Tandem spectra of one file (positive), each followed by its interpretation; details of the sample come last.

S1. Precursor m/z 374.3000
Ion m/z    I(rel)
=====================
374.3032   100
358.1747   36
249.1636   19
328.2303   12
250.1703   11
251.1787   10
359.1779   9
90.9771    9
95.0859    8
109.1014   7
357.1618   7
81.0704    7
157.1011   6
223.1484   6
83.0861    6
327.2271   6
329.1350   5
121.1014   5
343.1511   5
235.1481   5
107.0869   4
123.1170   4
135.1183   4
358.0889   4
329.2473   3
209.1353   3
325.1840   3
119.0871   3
Tentative composition C22H41NNaO2+. This ion alone may not settle the call. Retention 336 s.

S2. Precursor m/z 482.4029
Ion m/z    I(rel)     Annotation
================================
89.0602    100
133.0859   54
283.1747   21         C12H27O7+ (loss of C13H29N)
177.1120   18
85.1016    16         C6H13+
465.3787   12         C25H53O7+ (loss of NH3)
90.0635    5
466.3824   5
95.0860    5          C7H11+
83.0860    4          C6H11+
437.3485   4          C23H49O7+ (loss of C2H7N)
97.1016    4          C7H13+
81.0705    4
134.0892   4
284.1784   4
271.2630   4
109.1013   4
121.1014   3
93.0704    3
107.0858   3
447.3483   3
239.1481   3
111.1171   3
117.0911   3
195.1228   3
123.1172   3
87.0444    3
135.1165   2
Likely formula C25H52O7 ([M+NH4]+, ion C25H56NO7+). Retention 336 s.
Ranked candidates for C25H52O7 [M+NH4]+: CCCCCCCCCCCCCOCCOCCOCCOCCOCCOCCO 0.13; CCCCCCCCCCCC(C)OCCOCCOCCOCCOCCOCCO (in silico) 0.07; not listed 0.80

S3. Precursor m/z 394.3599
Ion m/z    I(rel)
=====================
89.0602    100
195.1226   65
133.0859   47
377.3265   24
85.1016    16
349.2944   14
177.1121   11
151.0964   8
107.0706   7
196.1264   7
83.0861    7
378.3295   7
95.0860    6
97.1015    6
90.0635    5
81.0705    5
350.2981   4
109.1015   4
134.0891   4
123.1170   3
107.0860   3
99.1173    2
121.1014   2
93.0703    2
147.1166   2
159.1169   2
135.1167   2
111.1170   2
Fragments with one fitting formula: 107.0706 C4H11O3+, 97.1015 C7H13+, 95.0860 C7H11+, 89.0602 C4H9O2+, 85.1016 C6H13+, 83.0861 C6H11+. No formula scored well. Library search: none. Retention 337 s.

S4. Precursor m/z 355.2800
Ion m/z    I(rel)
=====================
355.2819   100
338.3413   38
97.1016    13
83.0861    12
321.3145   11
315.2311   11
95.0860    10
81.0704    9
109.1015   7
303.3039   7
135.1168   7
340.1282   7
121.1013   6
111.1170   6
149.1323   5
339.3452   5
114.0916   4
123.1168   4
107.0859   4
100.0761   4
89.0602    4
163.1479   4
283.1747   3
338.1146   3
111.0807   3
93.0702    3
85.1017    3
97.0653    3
Fragments with one fitting formula: 149.1323 C11H17+, 135.1168 C10H15+, 123.1168 C9H15+, 121.1013 C9H13+, 111.1170 C8H15+, 109.1015 C8H13+, 107.0859 C8H11+, 97.1016 C7H13+, 97.0653 C6H9O+, 95.0860 C7H11+, 93.0702 C7H9+, 89.0602 C4H9O2+, 85.1017 C6H13+, 83.0861 C6H11+, 81.0704 C6H9+. No formula scored well. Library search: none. Retention 337 s.

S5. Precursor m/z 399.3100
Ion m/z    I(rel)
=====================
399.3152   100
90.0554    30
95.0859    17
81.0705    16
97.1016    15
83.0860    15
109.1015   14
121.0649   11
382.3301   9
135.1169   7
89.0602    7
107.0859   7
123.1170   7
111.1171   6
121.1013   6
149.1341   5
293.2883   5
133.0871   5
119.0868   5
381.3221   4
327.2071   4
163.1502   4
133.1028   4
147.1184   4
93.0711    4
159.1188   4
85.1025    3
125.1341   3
Fragments with one fitting formula: 135.1169 C10H15+, 133.0871 C6H13O3+, 123.1170 C9H15+, 121.1013 C9H13+, 119.0868 C9H11+, 111.1171 C8H15+, 109.1015 C8H13+, 107.0859 C8H11+, 97.1016 C7H13+, 95.0859 C7H11+, 93.0711 C7H9+, 90.0554 C3H8NO2+, 89.0602 C4H9O2+, 83.0860 C6H11+, 81.0705 C6H9+. No formula scored well. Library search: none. Retention 338 s.

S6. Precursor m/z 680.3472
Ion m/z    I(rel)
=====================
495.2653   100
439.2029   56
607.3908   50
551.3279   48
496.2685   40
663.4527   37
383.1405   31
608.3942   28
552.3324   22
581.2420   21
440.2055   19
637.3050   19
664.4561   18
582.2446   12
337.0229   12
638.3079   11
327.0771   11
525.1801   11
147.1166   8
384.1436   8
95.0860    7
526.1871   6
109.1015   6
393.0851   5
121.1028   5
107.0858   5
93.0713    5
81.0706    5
Fragments with one fitting formula: 147.1166 C11H15+, 109.1015 C8H13+, 95.0860 C7H11+. No formula scored well. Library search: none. Retention 340 s.

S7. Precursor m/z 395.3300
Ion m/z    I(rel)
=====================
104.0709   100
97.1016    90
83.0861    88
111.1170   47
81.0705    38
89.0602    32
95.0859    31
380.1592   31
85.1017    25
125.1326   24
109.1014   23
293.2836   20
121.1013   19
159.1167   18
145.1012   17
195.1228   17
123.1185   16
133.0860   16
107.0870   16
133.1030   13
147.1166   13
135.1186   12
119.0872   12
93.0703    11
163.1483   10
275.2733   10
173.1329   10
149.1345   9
Fragments with one fitting formula: 173.1329 C13H17+, 163.1483 C12H19+, 159.1167 C12H15+, 147.1166 C11H15+, 145.1012 C11H13+, 125.1326 C9H17+, 121.1013 C9H13+, 111.1170 C8H15+, 109.1014 C8H13+, 104.0709 C4H10NO2+, 97.1016 C7H13+, 95.0859 C7H11+, 93.0703 C7H9+, 89.0602 C4H9O2+, 85.1017 C6H13+, 83.0861 C6H11+, 81.0705 C6H9+. No formula scored well. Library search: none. Retention 340 s.

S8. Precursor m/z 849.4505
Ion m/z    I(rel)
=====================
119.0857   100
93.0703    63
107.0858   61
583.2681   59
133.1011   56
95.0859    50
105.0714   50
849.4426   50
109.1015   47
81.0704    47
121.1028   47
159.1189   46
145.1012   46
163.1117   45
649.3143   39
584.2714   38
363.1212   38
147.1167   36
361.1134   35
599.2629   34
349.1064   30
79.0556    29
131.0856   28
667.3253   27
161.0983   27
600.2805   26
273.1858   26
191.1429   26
Fragments with one fitting formula: 147.1167 C11H15+, 145.1012 C11H13+, 133.1011 C10H13+, 131.0856 C10H11+, 119.0857 C9H11+, 109.1015 C8H13+, 107.0858 C8H11+, 95.0859 C7H11+, 93.0703 C7H9+, 81.0704 C6H9+. No formula scored well. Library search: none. Retention 343 s.

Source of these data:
Study organism: Homo sapiens
Acquired on: Q Exactive
Preparation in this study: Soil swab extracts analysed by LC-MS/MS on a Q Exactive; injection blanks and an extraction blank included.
Material: soil beneath corpse left hip
Treatment: corpse decomposition
Setting: pine forest
Time: 10 days since placement
Health: post rupture
Dataset: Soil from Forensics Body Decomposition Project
